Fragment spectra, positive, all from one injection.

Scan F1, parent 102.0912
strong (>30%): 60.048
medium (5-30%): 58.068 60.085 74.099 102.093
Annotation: Tentative composition C5H12NO+. RT 294 s.

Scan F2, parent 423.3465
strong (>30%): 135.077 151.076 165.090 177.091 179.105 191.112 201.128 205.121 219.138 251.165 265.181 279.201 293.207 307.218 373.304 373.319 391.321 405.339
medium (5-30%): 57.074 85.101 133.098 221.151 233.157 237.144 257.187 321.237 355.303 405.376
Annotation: Precursor loses H2O to 405.339, CH4O to 391.321. Fragments with one fitting formula: 85.101 C6H13+. Formula: undetermined. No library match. RT 297 s.

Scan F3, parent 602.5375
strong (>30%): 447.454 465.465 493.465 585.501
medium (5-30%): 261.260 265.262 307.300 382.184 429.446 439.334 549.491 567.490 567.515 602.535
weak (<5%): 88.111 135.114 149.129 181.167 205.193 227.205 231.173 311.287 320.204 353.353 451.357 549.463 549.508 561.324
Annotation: Tentative formulas, best first: C35H72NO6+ (score 0.30, explains 52%). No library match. RT 298 s.

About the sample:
Organism or sample type: Homo sapiens
Material: postmortem serum
Method: positive mode
Clinical group: Sudden Infant Death Syndrome
Data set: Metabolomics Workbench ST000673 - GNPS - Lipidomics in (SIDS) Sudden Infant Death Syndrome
